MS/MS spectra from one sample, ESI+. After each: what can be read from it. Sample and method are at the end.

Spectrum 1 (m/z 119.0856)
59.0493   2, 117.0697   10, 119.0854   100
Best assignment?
Composition C9H11+; not identified further. A better scan would help confirm this. RT 245 s.

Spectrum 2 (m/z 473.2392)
55.0545   2 <C4H7+>, 60.0557   8, 70.0651   15 <C4H8N+>, 72.0808   56 <C4H10N+>, 84.0445   3 <C4H6NO+>, 84.0807   17 <C5H10N+>, 86.0964   27 <C5H12N+>, 89.0591   2, 95.0842   2, 97.0759   9 <C5H9N2+>, 98.0599   3 <C5H8NO+>, 107.0489   13 <C7H7O+>, 114.0667   2, 114.1026   36 <C5H12N3+>, 116.0702   4 <C5H10NO2+>, 120.0811   4 <C8H10N+>, 129.1021   3 <C6H13N2O+>, 131.1290   9 <C5H15N4+>, 137.0596   4 <C8H9O2+>, 143.1165   2, 161.0600   2 <C10H9O2+>, 175.0757   3 <C11H11O2+>, 175.2133   2, 188.0470   2, 195.0803   9 <C14H11O+>, 203.0705   3 <C12H11O3+>, 223.0753   22 <C15H11O2+>, 223.1595   2, 237.0911   5 <C16H13O2+>, 242.9859   3, 255.1011   39 <C16H15O3+>, 290.1325   2, 297.1119   24 <C18H17O4+>, 315.1220   8 <C18H19O5+>, 456.2106   5, 473.2389   100 <precursor>
What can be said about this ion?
Likely formula C24H32N4O6 ([M+H]+, ion C24H33N4O6+). A better scan would help confirm this. Estimated probability 0.88. RT 246 s.

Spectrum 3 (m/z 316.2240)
55.0544   5 <C4H7+>, 57.0701   3, 67.0544   3, 69.0699   14 <C5H9+>, 70.0652   2, 70.0733   3, 79.0541   6 <C6H7+>, 81.0700   11 <C6H9+>, 82.0730   2, 83.0490   4 <C5H7O+>, 86.0964   100 <C5H12N+>, 93.0698   12 <C7H9+>, 95.0854   4, 97.0646   5 <C6H9O+>, 97.1009   6 <C7H13+>, 107.0853   3, 114.0661   3, 115.0502   2, 121.1010   16 <C9H13+>, 122.1046   6, 131.0859   2, 132.1018   6 <C6H14NO2+>, 137.0959   2, 139.1116   20 <C9H15O+>, 140.1151   5, 149.0961   3, 157.1337   53 <C8H17N2O+>, 185.1287   28 <C9H17N2O2+>, 203.1274   29 <C10H19O4+>, 204.1314   11, 245.1859   2, 259.1904   7 <C14H27O4+ (loss of CH3N3)>, 260.1935   6
Which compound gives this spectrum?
Likely formula C15H29N3O4 ([M+H]+, ion C15H30N3O4+). Estimated probability 0.82. RT 246 s.

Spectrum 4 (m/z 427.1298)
57.0701   3, 67.0543   2, 69.0335   77 <C4H5O+>, 70.0651   10 <C4H8N+>, 72.0442   4 <C3H6NO+>, 72.0807   4 <C4H10N+>, 84.0806   3, 85.0648   6 <C5H9O+>, 86.0964   5 <C5H12N+>, 88.0214   3, 95.0490   3, 98.9840   3, 99.0554   12 <C4H7N2O+>, 112.0756   2, 113.0598   6 <C6H9O2+>, 114.0372   11 <C5H8NS+>, 124.0756   7 <C7H10NO+>, 129.0369   7 <C6H9OS+>, 130.0862   3, 132.0479   5 <C5H10NOS+>, 141.0481   2, 142.0863   19 <C7H12NO2+>, 146.0631   2, 159.0587   17 <C6H11N2OS+>, 166.0863   3, 183.0417   3, 184.0970   8 <C9H14NO3+>, 215.1384   3, 227.0845   3, 243.1155   4 <C11H19N2O2S+>, 261.1270   12 <C11H21N2O3S+>, 329.1526   100 <C15H25N2O4S+ (loss of H3PO4)>, 427.1299   4 <precursor>
What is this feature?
[M+H]+ of C15H27N2O8PS; a weak lead is CC=CC(=O)SCCNC(=O)CCNC(=O)C(O)C(C)(C)COP(=O)(O)O or something close to it. Estimated probability 0.51. RT 246 s.
Chance of each structure for C15H27N2O8PS [M+H]+: CC=CC(=O)SCCNC(=O)CCNC(=O)C(O)C(C)(C)COP(=O)(O)O, p=36%; C=C(C)C(=O)SCCNC(=O)CCNC(=O)C(O)C(C)(C)COP(=O)(O)O (in silico), p=4%; CC(C)(COP(=O)(O)O)C(O)C(=O)NCCC(=O)NCCSC(=O)C1CC1 (in silico), p=3%; other, p=57%

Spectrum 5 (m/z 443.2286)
56.0497   5 <C3H6N+>, 58.0652   2, 60.0558   5, 69.0699   7 <C5H9+>, 70.0651   18 <C4H8N+>, 72.0807   31 <C4H10N+>, 74.0599   13 <C3H8NO+>, 84.0443   4, 84.0808   5 <C5H10N+>, 86.0964   100 <C5H12N+>, 97.0759   5 <C5H9N2+>, 101.0709   18 <C4H9N2O+>, 107.0491   10 <C7H7O+>, 114.1026   20 <C5H12N3+>, 116.0706   36 <C5H10NO2+>, 131.0491   2, 131.1292   6 <C5H15N4+>, 142.1227   10 <C8H16NO+>, 143.1178   4 <C7H15N2O+>, 173.0596   2, 187.1441   84 <C9H19N2O2+>, 207.0797   3, 215.1391   67 <C10H19N2O3+>, 225.0910   19 <C15H13O2+>, 229.1548   22 <C11H21N2O3+>, 253.0848   2, 267.1013   5 <C17H15O3+>, 283.1993   3, 328.2228   17, 443.2286   48 <precursor>
What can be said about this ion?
Likely formula C23H30N4O5 ([M+H]+, ion C23H31N4O5+). A better scan would help confirm this. Estimated probability 0.90. RT 247 s.

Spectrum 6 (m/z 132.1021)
69.0699   3, 72.0444   15 <C3H6NO+ (loss of C3H8O)>, 72.0807   2, 86.0964   100 <C5H12N+ (loss of CH2O2)>, 88.0040   3, 132.1020   2 <precursor>
Which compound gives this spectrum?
[M+H]+ of C6H13NO2; a weak lead is Leucine, CC(C)CC(N)C(=O)O or something close to it. Likely class: Carboxylic acids and derivatives. Estimated probability 0.68. RT 249 s.
Chance of each structure for C6H13NO2 [M+H]+: Leucine, CC(C)CC(N)C(=O)O, p=68%; Isoleucine, CCC(C)C(N)C(=O)O, p=4%; other, p=28%

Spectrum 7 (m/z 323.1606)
55.0544   5 <C4H7+>, 57.9523   2, 60.0557   4, 67.0542   6 <C5H7+>, 69.0699   14 <C5H9+>, 71.0490   3, 79.0542   9 <C6H7+>, 81.0699   12 <C6H9+>, 83.0488   4, 84.0807   4 <C5H10N+>, 86.0964   22 <C5H12N+>, 93.0700   7 <C7H9+>, 95.0492   3, 95.0853   3, 96.0443   22 <C5H6NO+>, 96.0807   11 <C6H10N+>, 97.0648   5 <C6H9O+>, 98.9014   3, 105.0699   4, 122.0598   5 <C7H8NO+>, 124.0757   47 <C7H10NO+>, 132.1029   3, 136.0756   54 <C8H10NO+>, 138.0914   5 <C8H12NO+>, 164.0706   99 <C9H10NO2+>, 182.0812   100 <C9H12NO3+>, 323.1597   6 <precursor>
What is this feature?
Ion formula probably C16H23N2O5+. This spectrum alone may not be enough to confirm it. Estimated probability 0.52. RT 249 s.

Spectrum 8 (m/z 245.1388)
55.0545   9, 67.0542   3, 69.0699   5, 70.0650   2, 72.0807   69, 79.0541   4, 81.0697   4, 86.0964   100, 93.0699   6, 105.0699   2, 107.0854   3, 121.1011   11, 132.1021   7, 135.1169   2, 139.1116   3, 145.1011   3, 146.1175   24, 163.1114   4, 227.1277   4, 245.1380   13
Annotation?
Small ions: 121.1011 C9H13+, 93.0699 C7H9+, 86.0964 C5H12N+, 72.0807 C4H10N+, 55.0545 C4H7+. Commonly read as 86.0964 (leucine or isoleucine immonium), though other structures fit. No formula scored well. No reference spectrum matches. RT 249 s.

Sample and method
Organism: Mus musculus
Acquired on: Q Exactive
Preparation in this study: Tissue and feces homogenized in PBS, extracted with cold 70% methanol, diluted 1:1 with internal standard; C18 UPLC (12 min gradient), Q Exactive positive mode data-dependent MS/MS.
Material: feces
Genotype: heterozygous Baat knockout
Extract: 70% methanol
Project: BAAT knockout mouse metabolome
Tags: Mouse, bile acid, BAAT
